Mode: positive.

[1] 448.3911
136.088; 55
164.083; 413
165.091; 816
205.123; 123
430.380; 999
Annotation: Losses from the precursor: H2O to 430.380. Candidate ion formulas, none certain: C27H50N3O2+, score 0.80. The first would be C27H49N3O2 as [M+H]+. Under C27H50N3O2+: peaks explained: 430.380 C27H48N3O+, 205.123 C13H17O2+, 165.091 C10H13O2+. Eluted at 388 s.

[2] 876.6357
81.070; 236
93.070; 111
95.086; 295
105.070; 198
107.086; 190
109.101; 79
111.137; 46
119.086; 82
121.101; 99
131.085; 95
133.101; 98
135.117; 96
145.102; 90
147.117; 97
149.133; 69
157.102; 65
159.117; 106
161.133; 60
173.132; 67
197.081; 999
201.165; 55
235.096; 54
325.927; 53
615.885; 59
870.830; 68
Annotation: By mass alone: 173.132 C13H17+, 161.133 C12H17+, 159.117 C12H15+, 157.102 C12H13+, 149.133 C11H17+, 147.117 C11H15+, 145.102 C11H13+, 135.117 C10H15+, 133.101 C10H13+, 131.085 C10H11+, 121.101 C9H13+, 119.086 C9H11+, 109.101 C8H13+, 107.086 C8H11+, 105.070 C8H9+, 95.086 C7H11+, 93.070 C7H9+, 81.070 C6H9+. Eluted at 394 s.

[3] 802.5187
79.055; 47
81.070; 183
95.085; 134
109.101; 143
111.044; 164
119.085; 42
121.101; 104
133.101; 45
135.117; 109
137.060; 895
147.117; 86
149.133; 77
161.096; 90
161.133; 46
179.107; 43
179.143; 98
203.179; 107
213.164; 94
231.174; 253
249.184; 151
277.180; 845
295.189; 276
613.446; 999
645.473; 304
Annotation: By mass alone: 149.133 C11H17+, 147.117 C11H15+, 135.117 C10H15+, 121.101 C9H13+, 111.044 C6H7O2+, 109.101 C8H13+, 95.085 C7H11+, 81.070 C6H9+. Eluted at 409 s.

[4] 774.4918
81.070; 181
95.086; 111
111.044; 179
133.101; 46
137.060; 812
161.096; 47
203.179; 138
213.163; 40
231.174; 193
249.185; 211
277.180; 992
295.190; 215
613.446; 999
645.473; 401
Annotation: By mass alone: 95.086 C7H11+, 81.070 C6H9+. Eluted at 412 s.

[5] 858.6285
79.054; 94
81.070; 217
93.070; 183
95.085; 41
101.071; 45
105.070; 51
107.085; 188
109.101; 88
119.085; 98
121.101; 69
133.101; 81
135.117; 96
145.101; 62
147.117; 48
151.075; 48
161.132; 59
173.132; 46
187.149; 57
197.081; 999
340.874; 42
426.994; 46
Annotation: By mass alone: 161.132 C12H17+, 145.101 C11H13+, 135.117 C10H15+, 133.101 C10H13+, 121.101 C9H13+, 119.085 C9H11+, 109.101 C8H13+, 107.085 C8H11+, 105.070 C8H9+, 93.070 C7H9+, 81.070 C6H9+, 79.054 C6H7+. Eluted at 413 s.

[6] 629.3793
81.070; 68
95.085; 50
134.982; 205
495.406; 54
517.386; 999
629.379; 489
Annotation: By mass alone: 95.085 C7H11+, 81.070 C6H9+. Candidate ion formulas, none certain: C31H59NaO9P+, score 0.32. Eluted at 416 s.

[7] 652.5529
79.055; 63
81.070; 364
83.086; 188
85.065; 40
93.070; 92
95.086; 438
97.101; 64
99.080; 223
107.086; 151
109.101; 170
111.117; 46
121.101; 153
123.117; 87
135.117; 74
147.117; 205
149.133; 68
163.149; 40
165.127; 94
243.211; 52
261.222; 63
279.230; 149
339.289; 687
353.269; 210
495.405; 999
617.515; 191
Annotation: Tentative composition C39H74NO6+. Eluted at 420 s.
Fragment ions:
617.515 C39H69O5+ loss of H2O + NH3
495.405 C30H55O5+
353.269 C21H37O4+
339.289 C21H39O3+
261.222 C18H29O+
243.211 C18H27+
165.127 C11H17O+
163.149 C12H19+
149.133 C11H17+
147.117 C11H15+
135.117 C10H15+
123.117 C9H15+
121.101 C9H13+
111.117 C8H15+
109.101 C8H13+
107.086 C8H11+
99.080 C6H11O+
97.101 C7H13+
95.086 C7H11+
93.070 C7H9+
85.065 C5H9O+
83.086 C6H11+
81.070 C6H9+
79.055 C6H7+

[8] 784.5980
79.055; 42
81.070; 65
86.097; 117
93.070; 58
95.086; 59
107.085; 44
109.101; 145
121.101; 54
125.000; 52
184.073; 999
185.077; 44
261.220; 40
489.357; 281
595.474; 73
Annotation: By mass alone: 121.101 C9H13+, 109.101 C8H13+, 95.086 C7H11+, 93.070 C7H9+, 86.097 C5H12N+, 81.070 C6H9+. Eluted at 433 s.

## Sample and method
Source: Cucumis melo and Bacillus subtilis
Mass spectrometer: Q Exactive
Preparation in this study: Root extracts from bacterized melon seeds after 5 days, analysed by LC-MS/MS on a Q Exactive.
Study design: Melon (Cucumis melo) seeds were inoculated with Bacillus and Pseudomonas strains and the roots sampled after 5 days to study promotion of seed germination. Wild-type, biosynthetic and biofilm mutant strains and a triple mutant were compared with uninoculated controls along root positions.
Setting: root position: inicio
Strain: FZB42
Material: seed root
Time: 5 days
Project: Bacterized roots 3
